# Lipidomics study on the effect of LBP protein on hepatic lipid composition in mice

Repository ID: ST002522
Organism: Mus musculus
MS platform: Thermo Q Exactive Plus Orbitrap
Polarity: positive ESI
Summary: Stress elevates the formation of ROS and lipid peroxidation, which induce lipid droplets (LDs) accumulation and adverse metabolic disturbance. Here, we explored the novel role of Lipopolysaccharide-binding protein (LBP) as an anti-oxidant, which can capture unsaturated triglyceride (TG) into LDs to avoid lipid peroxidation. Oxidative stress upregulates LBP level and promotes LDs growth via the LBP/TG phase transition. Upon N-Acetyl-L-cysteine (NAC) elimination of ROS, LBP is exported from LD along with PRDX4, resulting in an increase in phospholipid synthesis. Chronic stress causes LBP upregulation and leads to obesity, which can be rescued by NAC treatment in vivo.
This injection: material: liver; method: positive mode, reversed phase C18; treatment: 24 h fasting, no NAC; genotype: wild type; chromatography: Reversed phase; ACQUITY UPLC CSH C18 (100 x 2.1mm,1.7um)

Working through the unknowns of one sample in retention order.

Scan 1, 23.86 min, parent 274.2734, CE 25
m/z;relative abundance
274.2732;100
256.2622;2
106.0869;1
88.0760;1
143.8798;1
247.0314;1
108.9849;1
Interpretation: Ion formula C16H36NO2+; adduct and structure open.

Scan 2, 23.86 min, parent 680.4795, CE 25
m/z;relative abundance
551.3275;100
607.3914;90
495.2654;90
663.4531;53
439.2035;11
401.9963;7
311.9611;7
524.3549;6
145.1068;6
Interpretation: [M+NH4]+ of C42H63O4P; probably Tris(2,4-di-tert-butylphenyl)phosphate, CC(C)(C)c1ccc(OP(=O)(Oc2ccc(C(C)(C)C)cc2C(C)(C)C)Oc2ccc(C(C)(C)C)cc2C(C)(C)C)c(C(C)(C)C)c1 or a near isomer.
Peaks: 663.4531 C42H64O4P+ loss of NH3 | 607.3914 C38H56O4P+ loss of C4H11N | 551.3275 C34H48O4P+ loss of C8H19N | 495.2654 C30H40O4P+ loss of C12H27N | 439.2035 C26H32O4P+
Chance of each structure for C42H63O4P [M+NH4]+: Tris(2,4-di-tert-butylphenyl)phosphate, CC(C)(C)c1ccc(OP(=O)(Oc2ccc(C(C)(C)C)cc2C(C)(C)C)Oc2ccc(C(C)(C)C)cc2C(C)(C)C)c(C(C)(C)C)c1, p=0.36 | tris(3,5-ditert-butylphenyl) phosphate, CC(C)(C)c1cc(OP(=O)(Oc2cc(C(C)(C)C)cc(C(C)(C)C)c2)Oc2cc(C(C)(C)C)cc(C(C)(C)C)c2)cc(C(C)(C)C)c1, p=0.04 | other, p=0.60

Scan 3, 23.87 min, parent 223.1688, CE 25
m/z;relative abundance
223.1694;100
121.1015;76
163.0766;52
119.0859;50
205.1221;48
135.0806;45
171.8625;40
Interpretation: Tentative composition C14H23O2+.
Peaks: 223.1694 precursor | 135.0806 C9H11O+ loss of C5H12O | 121.1015 C9H13+ loss of C5H10O2 | 119.0859 C9H11+ loss of C5H12O2
Chance of each structure for C14H22O2 [M+H]+: COC(=O)C1CC2(C(C)C)C=CC1(C)CC2, p=0.11 | COCC1(C(=O)C(C)C)C(C)=CCC=C1C, p=0.05 | COC(=O)C1CC2(C)C=CC1(C(C)C)CC2, p=0.05 | other, p=0.79

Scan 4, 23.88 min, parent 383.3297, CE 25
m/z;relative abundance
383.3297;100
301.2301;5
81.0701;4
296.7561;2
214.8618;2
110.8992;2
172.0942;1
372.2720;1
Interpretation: Ion formula C27H43O+; adduct and structure open. This scan alone may not settle the call.

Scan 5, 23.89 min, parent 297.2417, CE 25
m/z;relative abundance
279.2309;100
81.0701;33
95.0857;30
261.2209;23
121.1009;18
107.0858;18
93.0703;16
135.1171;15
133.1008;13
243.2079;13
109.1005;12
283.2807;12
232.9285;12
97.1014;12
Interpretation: Ion formula C18H33O3+; adduct and structure open.
Peaks: 261.2209 C18H29O+ loss of 2 H2O | 135.1171 C10H15+ loss of C8H18O3 | 133.1008 C10H13+ loss of C8H20O3 | 121.1009 C9H13+ loss of C9H20O3 | 109.1005 C8H13+ loss of C10H20O3 | 107.0858 C8H11+ loss of C10H22O3 | 97.1014 C7H13+ | 95.0857 C7H11+ | 93.0703 C7H9+ | 81.0701 C6H9+

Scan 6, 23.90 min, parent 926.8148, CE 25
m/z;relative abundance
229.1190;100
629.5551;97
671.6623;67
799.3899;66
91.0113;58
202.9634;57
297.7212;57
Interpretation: Tentative composition C59H108NO6+.

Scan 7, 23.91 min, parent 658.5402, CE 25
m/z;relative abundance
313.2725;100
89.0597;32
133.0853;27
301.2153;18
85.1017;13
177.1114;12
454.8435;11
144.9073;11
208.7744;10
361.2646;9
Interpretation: Ion formula C41H72NO5+; adduct and structure open. This scan alone may not settle the call.

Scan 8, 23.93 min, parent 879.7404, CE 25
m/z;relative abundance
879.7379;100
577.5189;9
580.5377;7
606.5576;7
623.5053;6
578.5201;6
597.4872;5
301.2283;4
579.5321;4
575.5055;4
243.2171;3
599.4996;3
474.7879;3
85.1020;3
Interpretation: Ion formula C55H100NaO6+; adduct and structure open. This scan alone may not settle the call.

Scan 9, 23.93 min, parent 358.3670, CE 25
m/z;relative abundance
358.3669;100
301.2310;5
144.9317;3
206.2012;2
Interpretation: Tentative composition C22H48NO2+.

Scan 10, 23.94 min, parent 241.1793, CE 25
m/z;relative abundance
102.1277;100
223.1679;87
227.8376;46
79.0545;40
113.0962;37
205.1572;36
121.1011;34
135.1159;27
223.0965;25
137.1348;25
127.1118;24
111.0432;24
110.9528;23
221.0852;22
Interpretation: Tentative composition C14H25O3+.

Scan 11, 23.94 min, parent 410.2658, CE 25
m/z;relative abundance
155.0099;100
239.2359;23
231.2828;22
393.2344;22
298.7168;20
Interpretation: [M+NH4]+ of C19H37O6P; probably CPA(16:0/0:0), CCCCCCCCCCCCCCCC(=O)OCC1COP(=O)(O)O1 or a near isomer. Likely class: Glycerophospholipids.
Peaks: 155.0099 C3H8O5P+
Chance of each structure for C19H37O6P [M+NH4]+: CPA(16:0/0:0), CCCCCCCCCCCCCCCC(=O)OCC1COP(=O)(O)O1, p=0.76 | other, p=0.24

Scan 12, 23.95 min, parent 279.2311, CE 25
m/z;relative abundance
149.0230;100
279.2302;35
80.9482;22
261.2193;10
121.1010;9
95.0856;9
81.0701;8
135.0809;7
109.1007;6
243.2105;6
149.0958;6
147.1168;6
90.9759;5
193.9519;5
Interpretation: Ion formula C18H31O2+; adduct and structure open. The spectrum may be mixed.

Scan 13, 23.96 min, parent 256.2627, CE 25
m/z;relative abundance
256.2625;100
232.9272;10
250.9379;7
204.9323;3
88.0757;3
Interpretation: Likely inorganic or metal-containing ion.

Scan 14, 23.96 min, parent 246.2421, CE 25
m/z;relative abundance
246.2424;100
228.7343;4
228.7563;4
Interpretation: Ion formula C14H32NO2+; adduct and structure open. This scan alone may not settle the call.

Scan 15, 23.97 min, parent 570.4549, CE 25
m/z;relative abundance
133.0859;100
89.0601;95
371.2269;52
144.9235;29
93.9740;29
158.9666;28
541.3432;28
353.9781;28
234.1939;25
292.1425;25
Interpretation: Ion C29H64NO9+, likely [M+NH4]+ of C29H60O9; structure open. Likely class: Organooxygen compounds. This scan alone may not settle the call.
Peaks: 371.2269 C16H35O9+ loss of C13H29N | 133.0859 C6H13O3+ | 89.0601 C4H9O2+
Chance of each structure for C29H60O9 [M+NH4]+: CCCCCCCCCCCC(C)OCCOCCOCCOCCOCCOCCOCCOCCO, p=0.23 | CCCCCCCCCCCCCOCCOCCOCCOCCOCCOCCOCCOCCO, p=0.13 | CCCCCCCCCCC(CC)OCCOCCOCCOCCOCCOCCOCCOCCO (in silico), p=0.03 | CCCCCCC(CCCCCC)OCCOCCOCCOCCOCCOCCOCCOCCO (in silico), p=0.03 | other, p=0.58
